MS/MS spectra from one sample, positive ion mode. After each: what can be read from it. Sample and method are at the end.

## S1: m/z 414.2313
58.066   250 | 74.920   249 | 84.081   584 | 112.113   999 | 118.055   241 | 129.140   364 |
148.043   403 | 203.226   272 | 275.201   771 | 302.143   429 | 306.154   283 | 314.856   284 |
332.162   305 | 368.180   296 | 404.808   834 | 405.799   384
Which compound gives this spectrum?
The ion is C21H36NO5S+. A better scan would help confirm this. It comes off at 10.7 min. Collision energy 32.

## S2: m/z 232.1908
57.070   100 = C4H9+ from *CCCC | 70.065   66 = C4H8N+ | 84.959   54 | 88.076   645 = C4H10NO+ | 106.086   999 = C4H12NO2+ from *N(CCO)CCO | 127.112   38 |
143.070   64 | 155.038   46 | 171.138   441 = C10H19O2+ loss of C2H7NO | 173.049   144 | 183.912   83 | 191.059   34 |
201.045   165 | 205.011   33 | 214.179   44 | 217.954   24 | 219.022   71 | 232.194   254
Which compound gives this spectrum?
[M+H]+ of C12H25NO3, probably N,N-bis(2-hydroxyethyl)octanamide, CCCCCCCC(=O)N(CCO)CCO. Likely class: Fatty Acyls. It comes off at 10.7 min. Collision energy 32.
Ranked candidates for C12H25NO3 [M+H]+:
N,N-bis(2-hydroxyethyl)octanamide, CCCCCCCC(=O)N(CCO)CCO (0.75)
none of these (0.25)

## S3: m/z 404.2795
70.065   56 = C4H8N+ | 182.154   999 = C11H20NO+ | 404.280   366 = precursor
What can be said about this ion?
Ion formula probably C24H38NO4+. It comes off at 10.8 min. Collision energy 32.

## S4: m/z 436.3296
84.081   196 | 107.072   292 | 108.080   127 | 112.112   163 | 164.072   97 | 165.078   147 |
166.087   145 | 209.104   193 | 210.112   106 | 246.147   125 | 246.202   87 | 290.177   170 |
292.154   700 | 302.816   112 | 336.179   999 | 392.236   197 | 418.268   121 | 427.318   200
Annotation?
By mass alone: 112.112 C7H14N+, 84.081 C5H10N+. Possible markers: 84.081 (lysine or pipecolate immonium). It comes off at 10.9 min. Collision energy 32.

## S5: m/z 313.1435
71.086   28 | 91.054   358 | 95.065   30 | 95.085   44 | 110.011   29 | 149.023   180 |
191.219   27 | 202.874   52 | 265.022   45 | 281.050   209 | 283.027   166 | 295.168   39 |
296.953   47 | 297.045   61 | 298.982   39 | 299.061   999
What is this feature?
By mass alone: 149.023 C8H5O3+, 91.054 C7H7+. Possible markers: 149.023 (phthalate), 91.054 (benzyl or tropylium). The spectrum may be mixed. It comes off at 10.9 min. Collision energy 32.

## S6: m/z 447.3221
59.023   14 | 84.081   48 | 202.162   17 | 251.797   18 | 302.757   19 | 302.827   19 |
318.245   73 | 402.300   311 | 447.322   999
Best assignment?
Losses from the precursor: CH3NO to 402.300. By mass alone: 84.081 C5H10N+. Possible markers: 84.081 (lysine or pipecolate immonium). Formula candidates: C26H43N2O4+, score 0.46. It comes off at 10.9 min. Collision energy 32.

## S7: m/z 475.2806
95.061   24 | 105.069   16 | 119.085   25 | 121.040   705 = C6H5N2O+ | 121.060   25 | 135.079   18 |
139.050   739 = C6H7N2O2+ | 159.117   46 = C12H15+ | 173.132   24 | 219.137   29 | 301.216   37 = C20H29O2+ | 302.797   22 |
431.292   18 | 439.255   44 | 457.271   787 = C26H37N2O5+ loss of H2O | 457.381   18 | 475.280   999 = precursor
What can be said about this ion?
Ion formula probably C26H39N2O6+. It comes off at 11.0 min. Collision energy 32.

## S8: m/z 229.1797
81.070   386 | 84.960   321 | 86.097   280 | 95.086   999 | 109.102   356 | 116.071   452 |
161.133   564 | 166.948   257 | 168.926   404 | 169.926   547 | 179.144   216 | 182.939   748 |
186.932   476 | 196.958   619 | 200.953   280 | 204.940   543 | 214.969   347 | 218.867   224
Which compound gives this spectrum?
By mass alone: 95.086 C7H11+, 81.070 C6H9+. The spectrum may be mixed. It comes off at 11.0 min. Collision energy 32.

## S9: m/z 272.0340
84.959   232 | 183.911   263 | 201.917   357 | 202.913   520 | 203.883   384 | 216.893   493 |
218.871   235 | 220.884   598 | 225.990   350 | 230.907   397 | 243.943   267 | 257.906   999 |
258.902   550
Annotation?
Reads as inorganic or metal-containing ion. It comes off at 11.0 min. Collision energy 32.

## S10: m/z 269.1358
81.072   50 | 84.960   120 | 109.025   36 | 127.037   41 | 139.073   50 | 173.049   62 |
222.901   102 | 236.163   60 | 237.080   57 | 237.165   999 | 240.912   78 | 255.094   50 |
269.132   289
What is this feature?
No annotation. The spectrum may be mixed. It comes off at 11.0 min. Collision energy 32.

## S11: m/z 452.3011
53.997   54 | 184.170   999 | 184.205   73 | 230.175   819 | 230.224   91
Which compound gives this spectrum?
Formula candidates: C25H42NO6+, score 0.89. Assuming C25H42NO6+: assigned ions: 230.175 C12H24NO3+, 184.170 C11H22NO+, 53.997 C2NO+. It comes off at 11.0 min. Collision energy 32.

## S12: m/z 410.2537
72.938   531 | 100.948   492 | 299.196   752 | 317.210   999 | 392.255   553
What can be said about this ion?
Ion formula probably C22H36NO6+. Some main peaks are unassigned, so the spectrum may be mixed. It comes off at 11.0 min. Collision energy 32.

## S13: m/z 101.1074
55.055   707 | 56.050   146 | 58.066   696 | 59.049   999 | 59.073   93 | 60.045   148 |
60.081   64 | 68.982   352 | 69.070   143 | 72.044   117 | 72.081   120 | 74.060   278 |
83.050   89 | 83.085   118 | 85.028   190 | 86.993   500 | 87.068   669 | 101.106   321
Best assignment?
The ion is C5H13N2+. Another ion of the same compound would help confirm this. Some main peaks are unassigned, so the spectrum may be mixed. The spectrum may be mixed. It comes off at 11.1 min. Collision energy 32.

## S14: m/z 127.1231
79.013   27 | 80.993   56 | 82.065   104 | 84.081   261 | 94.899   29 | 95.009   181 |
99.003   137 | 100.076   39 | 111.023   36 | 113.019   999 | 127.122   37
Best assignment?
By mass alone: 84.081 C5H10N+, 82.065 C5H8N+. Possible markers: 84.081 (lysine or pipecolate immonium). The spectrum may be mixed. It comes off at 11.1 min. Collision energy 32.

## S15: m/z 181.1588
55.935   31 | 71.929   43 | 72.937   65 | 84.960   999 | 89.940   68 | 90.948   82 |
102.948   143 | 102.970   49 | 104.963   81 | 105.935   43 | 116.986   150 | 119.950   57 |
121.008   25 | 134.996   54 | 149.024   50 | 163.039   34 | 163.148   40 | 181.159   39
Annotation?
Ion formula probably C12H21O+. This spectrum alone may not be enough to confirm it. Some main peaks are unassigned, so the spectrum may be mixed. The spectrum may be mixed. It comes off at 11.1 min. Collision energy 32.

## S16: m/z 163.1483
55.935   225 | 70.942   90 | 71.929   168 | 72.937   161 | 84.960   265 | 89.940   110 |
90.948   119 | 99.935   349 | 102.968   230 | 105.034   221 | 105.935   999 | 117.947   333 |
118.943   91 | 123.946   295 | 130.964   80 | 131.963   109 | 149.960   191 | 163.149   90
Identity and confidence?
Ion formula probably C12H19+. May be an in-source fragment. Some main peaks are unassigned, so the spectrum may be mixed. The spectrum may be mixed. It comes off at 11.1 min. Collision energy 32.

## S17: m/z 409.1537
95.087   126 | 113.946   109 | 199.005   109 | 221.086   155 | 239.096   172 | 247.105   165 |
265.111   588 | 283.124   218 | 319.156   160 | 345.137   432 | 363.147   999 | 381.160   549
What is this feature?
Losses from the precursor: CO to 381.160, CH2O2 to 363.147. It comes off at 11.2 min. Collision energy 32.

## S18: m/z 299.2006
81.070   49 = C6H9+ | 95.085   37 = C7H11+ | 105.070   40 = C8H9+ | 117.070   42 = C9H9+ | 119.086   49 = C9H11+ | 129.070   48 = C10H9+ |
131.085   70 = C10H11+ | 133.101   39 = C10H13+ | 143.086   66 = C11H11+ | 145.101   53 = C11H13+ | 157.102   74 = C12H13+ | 171.116   148 = C13H15+ |
185.133   75 = C14H17+ | 197.133   42 = C15H17+ | 199.111   39 = C14H15O+ | 263.179   74 = C20H23+ loss of 2 H2O | 281.189   160 | 299.201   999 = precursor
Which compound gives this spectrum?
The ion is C20H27O2+. It comes off at 11.2 min. Collision energy 32.

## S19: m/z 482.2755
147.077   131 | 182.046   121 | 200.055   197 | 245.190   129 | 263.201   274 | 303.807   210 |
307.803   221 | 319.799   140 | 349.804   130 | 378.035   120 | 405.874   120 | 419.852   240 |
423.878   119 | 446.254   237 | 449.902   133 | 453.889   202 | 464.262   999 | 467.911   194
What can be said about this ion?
The ion is C25H40NO8+. A better scan would help confirm this. It comes off at 11.2 min. Collision energy 32.

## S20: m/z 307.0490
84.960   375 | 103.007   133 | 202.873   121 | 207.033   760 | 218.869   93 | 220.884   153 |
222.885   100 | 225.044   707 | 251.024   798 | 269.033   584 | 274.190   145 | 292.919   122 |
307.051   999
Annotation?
Reads as metal adduct ion. It comes off at 11.4 min. Collision energy 32.

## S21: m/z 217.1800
55.055   201 = C4H7+ | 58.960   59 | 70.958   95 | 72.938   75 | 73.065   999 = C4H9O+ | 99.081   424 = C6H11O+ |
129.069   53 | 157.101   211 | 160.917   113 | 171.117   174 | 174.933   83 | 185.065   72 |
186.969   145 | 188.966   54 | 189.019   397 | 199.110   53 | 202.962   325 | 203.015   108
Annotation?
Ion C12H25O3+, likely [M+H]+ of C12H24O3; structure open. The spectrum may be mixed. It comes off at 11.4 min. Collision energy 32.

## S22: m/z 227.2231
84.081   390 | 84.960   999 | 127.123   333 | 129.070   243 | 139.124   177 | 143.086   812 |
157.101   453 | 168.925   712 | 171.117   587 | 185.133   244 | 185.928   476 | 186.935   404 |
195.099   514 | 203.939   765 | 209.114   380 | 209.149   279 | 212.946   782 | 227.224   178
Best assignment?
Ion formula probably C12H27N4+. This spectrum alone may not be enough to confirm it. Some main peaks are unassigned, so the spectrum may be mixed. The spectrum may be mixed. It comes off at 11.4 min. Collision energy 32.

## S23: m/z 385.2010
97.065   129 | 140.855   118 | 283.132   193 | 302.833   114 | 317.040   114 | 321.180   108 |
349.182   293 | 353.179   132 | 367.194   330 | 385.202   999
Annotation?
The ion is C23H29O5+. A better scan would help confirm this. It comes off at 11.5 min. Collision energy 32.

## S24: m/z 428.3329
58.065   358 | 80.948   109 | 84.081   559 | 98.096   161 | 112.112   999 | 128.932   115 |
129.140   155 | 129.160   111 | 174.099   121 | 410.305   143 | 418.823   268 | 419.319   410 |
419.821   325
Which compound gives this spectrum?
By mass alone: 112.112 C7H14N+, 98.096 C6H12N+, 84.081 C5H10N+, 58.065 C3H8N+. Possible markers: 84.081 (lysine or pipecolate immonium). It comes off at 11.5 min. Collision energy 32.

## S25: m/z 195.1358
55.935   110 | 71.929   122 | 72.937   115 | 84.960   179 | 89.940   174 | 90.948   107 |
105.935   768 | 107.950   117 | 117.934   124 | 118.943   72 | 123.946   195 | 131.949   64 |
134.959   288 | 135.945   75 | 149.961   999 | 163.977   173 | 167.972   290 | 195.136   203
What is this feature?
Reads as inorganic or metal-containing ion. The spectrum may be mixed. It comes off at 11.5 min. Collision energy 32.

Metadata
Species: Homo sapiens
Instrument: Thermo Q Exactive HF-X Orbitrap
Sample: clinical group: low semen quality; birth outcome: Not-live birth; material: seminal plasma; chromatography: Reversed phase; Acquity UPLC HSS T3 C18 (100 x 2.1mm, 1.8um); seminal quality: LSQ
Title: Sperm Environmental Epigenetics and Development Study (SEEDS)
